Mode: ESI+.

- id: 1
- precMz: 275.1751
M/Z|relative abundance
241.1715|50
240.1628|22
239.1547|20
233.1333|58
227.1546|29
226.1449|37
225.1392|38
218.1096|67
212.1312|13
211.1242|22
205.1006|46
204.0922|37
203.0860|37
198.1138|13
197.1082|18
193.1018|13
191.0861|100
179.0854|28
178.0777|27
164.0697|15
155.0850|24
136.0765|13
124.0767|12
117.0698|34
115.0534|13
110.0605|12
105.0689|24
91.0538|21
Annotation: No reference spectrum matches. Formula: undetermined. Precursor loses 2 H2O to 239.1547. Small ions: 155.0850 C12H11+, 117.0698 C9H9+, 115.0534 C9H7+, 110.0605 C6H8NO+, 105.0689 C8H9+, 91.0538 C7H7+. Commonly read as 91.0538 (benzyl or tropylium), though other structures fit. It comes off at 4.1 min.

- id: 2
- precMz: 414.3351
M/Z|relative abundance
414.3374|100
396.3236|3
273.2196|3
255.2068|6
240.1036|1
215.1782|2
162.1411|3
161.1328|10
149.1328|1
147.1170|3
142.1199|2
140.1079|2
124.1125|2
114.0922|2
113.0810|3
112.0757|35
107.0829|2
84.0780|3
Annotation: Ion C27H44NO2+, likely [M+H]+ of C27H43NO2; structure open. Class: Steroids and steroid derivatives. Confidence 0.82. It comes off at 4.0 min.
Possible structures for C27H43NO2 [M+H]+ (probability): CC1C=CC2(NC1)OC1CC3C4CCC5CC(O)CCC5(C)C4CCC3(C)C1C2C (in silico), p=16% | CC1CNC2=C(C1)OC1CC3C4CCC5CC(O)CCC5(C)C4CCC3(C)C1C2C, p=10% | CC1CN=C(C(C)C2CCC3C4CCC5CC(O)CCC5(C)C4CCC23C)C(=O)C1, p=3% | not listed, p=71%
Assigned peaks: 112.0757: C6H10NO+ | 124.1125: C8H14N+ | 147.1170: C11H15+ | 149.1328: C11H17+ | 161.1328: C12H17+ | 215.1782: C16H23+ | 273.2196: C19H29O+ | 396.3236: C27H42NO+ loss of H2O | 414.3374: precursor

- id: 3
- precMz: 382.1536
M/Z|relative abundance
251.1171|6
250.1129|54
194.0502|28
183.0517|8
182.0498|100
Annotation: Likely CSc1nc(NCC=C(C)C)c2ncn(C3OC(CO)C(O)C3O)c2n1 (C16H23N5O4S, [M+H]+). Class: Purine nucleosides. Confidence 0.75. It comes off at 4.0 min.
Possible structures for C16H23N5O4S [M+H]+ (probability): CSc1nc(NCC=C(C)C)c2ncn(C3OC(CO)C(O)C3O)c2n1, p=75% | not listed, p=25%
Assigned peaks: 182.0498: C6H8N5S+ | 194.0502: C9H10N2OS+• | 250.1129: C13H18N2OS+•

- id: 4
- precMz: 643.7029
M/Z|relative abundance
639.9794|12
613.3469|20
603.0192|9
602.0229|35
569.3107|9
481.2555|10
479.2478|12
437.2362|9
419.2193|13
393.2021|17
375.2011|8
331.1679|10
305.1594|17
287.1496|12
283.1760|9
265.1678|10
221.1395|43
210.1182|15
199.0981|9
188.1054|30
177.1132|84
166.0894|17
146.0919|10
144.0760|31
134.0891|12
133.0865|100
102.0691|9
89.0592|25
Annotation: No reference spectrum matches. Formula: undetermined. Small ions: 146.0919 C5H12N3O2+, 144.0760 C5H10N3O2+, 89.0592 C4H9O2+. Commonly read as 89.0592 (polyethylene glycol unit), though other structures fit. It comes off at 3.9 min.

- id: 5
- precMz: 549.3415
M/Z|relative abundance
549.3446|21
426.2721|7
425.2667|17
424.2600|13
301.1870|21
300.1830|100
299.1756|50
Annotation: Ion C32H45N4O4+, likely [M+H]+ of C32H44N4O4; structure open. Class: Tetrapyrroles and derivatives. This scan alone may not settle the call. Confidence 0.89. It comes off at 4.1 min.
Assigned peaks: 299.1756: C18H23N2O2+ | 300.1830: C18H24N2O2+• | 425.2667: C27H37O4+ | 549.3446: precursor

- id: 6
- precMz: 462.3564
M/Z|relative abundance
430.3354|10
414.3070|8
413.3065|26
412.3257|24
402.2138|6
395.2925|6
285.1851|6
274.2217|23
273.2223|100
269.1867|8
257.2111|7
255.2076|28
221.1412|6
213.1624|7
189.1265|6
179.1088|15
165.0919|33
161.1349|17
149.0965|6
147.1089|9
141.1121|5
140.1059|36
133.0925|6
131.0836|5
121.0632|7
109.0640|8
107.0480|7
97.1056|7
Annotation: Composition C28H48NO4+; not identified further. It comes off at 4.0 min.

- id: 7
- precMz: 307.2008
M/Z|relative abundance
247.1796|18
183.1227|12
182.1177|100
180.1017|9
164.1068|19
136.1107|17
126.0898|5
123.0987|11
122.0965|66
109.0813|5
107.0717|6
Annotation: Best ion formula, uncertain: C17H27N2O3+. Confidence 0.51. It comes off at 3.9 min.
Assigned peaks: 122.0965: C8H12N+ | 164.1068: C10H14NO+ | 180.1017: C10H14NO2+ | 182.1177: C10H16NO2+ | 247.1796: C15H23N2O+ loss of C2H4O2

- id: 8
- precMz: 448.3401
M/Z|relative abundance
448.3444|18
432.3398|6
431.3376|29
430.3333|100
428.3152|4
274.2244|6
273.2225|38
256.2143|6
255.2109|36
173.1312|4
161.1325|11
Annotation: Composition C27H46NO4+; not identified further. This scan alone may not settle the call. It comes off at 4.0 min.

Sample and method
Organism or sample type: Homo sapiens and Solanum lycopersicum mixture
Mass spectrometer: maXis
Run details: material: mixture of human serum (NIST SRM 1950), human fecal extracts and tomato seedling extract; extract: 70/30 methanol/water, SPE Oasis HLB; serum percent: 0
Data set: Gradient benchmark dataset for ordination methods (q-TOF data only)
Tags: Non targeted LC-MS/MS, metabolomics, Benchmarking dataset, Gradient benchmarking dataset, Pyramid benchmarking dataset
